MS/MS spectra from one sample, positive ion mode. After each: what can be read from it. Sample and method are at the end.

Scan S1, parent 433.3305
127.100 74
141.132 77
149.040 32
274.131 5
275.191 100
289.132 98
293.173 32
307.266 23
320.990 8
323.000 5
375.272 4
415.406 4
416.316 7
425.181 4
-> Ion formula C27H45O4+; adduct and structure open. This scan alone may not settle the call. Much of the strong signal is not assigned to this ion. tR 4800 s.

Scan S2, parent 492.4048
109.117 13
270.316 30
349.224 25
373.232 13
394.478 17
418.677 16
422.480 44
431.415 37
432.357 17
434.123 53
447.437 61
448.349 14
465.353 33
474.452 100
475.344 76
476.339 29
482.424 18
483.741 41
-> Tentative composition C30H54NO4+. This scan alone may not settle the call. Much of the strong signal is not assigned to this ion. tR 4847 s.

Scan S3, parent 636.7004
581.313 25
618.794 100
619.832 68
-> Tentative composition C43H90NO+. tR 4879 s.

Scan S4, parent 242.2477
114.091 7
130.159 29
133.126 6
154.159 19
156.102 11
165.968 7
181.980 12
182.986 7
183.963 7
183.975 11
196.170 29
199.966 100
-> By mass alone: 154.159 C10H20N+, 130.159 C8H20N+, 114.091 C6H12NO+. No formula scored well. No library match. tR 4900 s.

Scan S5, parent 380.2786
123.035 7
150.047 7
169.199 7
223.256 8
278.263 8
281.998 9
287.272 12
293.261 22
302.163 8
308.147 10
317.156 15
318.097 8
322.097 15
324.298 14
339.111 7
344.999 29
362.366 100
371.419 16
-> Tentative composition C22H38NO4+. Much of the strong signal is not assigned to this ion. tR 4908 s.

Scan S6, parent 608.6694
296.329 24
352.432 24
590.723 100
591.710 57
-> Tentative composition C41H86NO+. tR 4914 s.

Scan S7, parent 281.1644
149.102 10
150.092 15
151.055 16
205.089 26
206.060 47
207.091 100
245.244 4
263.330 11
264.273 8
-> Ion C18H21N2O+, likely [M+H]+ of C18H20N2O; structure open. Estimated probability 0.79. tR 4918 s.
Annotated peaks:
- 207.091: C14H11N2+ loss of C4H10O
- 205.089: C15H11N+•
- 151.055: C12H7+

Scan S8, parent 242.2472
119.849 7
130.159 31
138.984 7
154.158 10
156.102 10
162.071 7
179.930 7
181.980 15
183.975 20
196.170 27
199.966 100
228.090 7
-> By mass alone: 130.159 C8H20N+. No formula scored well. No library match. tR 4968 s.

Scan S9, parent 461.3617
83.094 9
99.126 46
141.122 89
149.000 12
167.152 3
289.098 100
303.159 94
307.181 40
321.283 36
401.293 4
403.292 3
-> Tentative composition C29H49O4+. Another ion of the same compound would help confirm this. Much of the strong signal is not assigned to this ion. tR 4989 s.

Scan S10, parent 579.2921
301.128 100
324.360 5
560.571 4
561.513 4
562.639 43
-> Tentative composition C32H44NaO8+. This scan alone may not settle the call. Estimated probability 0.77. tR 5002 s.
Annotated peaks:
- 301.128: C14H21O7+

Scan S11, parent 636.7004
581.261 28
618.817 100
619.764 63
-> Tentative composition C43H90NO+. tR 5008 s.

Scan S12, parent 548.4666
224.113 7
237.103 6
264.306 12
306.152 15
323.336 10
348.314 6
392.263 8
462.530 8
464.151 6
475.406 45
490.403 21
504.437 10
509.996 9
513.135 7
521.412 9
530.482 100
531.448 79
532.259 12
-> Tentative composition C34H62NO4+. tR 5013 s.

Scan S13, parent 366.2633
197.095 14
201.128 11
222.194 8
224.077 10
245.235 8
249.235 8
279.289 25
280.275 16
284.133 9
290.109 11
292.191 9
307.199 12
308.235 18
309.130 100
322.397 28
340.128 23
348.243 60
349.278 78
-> Tentative composition C21H36NO4+. Much of the strong signal is not assigned to this ion. tR 5027 s.

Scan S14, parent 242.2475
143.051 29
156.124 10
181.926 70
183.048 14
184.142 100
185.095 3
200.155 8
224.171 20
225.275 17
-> Tentative composition C15H32NO+. This scan alone may not settle the call. Much of the strong signal is not assigned to this ion. tR 5030 s.

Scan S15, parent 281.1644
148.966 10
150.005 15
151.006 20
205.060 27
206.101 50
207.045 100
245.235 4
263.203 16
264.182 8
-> Tentative composition C18H21N2O+. This scan alone may not settle the call. Much of the strong signal is not assigned to this ion. tR 5048 s.

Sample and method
Species: Homo sapiens
Acquired on: LTQ Orbitrap Velos
Time: 24 h
Treatment: icMERS-CoV infection
Material: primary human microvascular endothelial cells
Extract: MPLEx chloroform phase (lipids)
Method: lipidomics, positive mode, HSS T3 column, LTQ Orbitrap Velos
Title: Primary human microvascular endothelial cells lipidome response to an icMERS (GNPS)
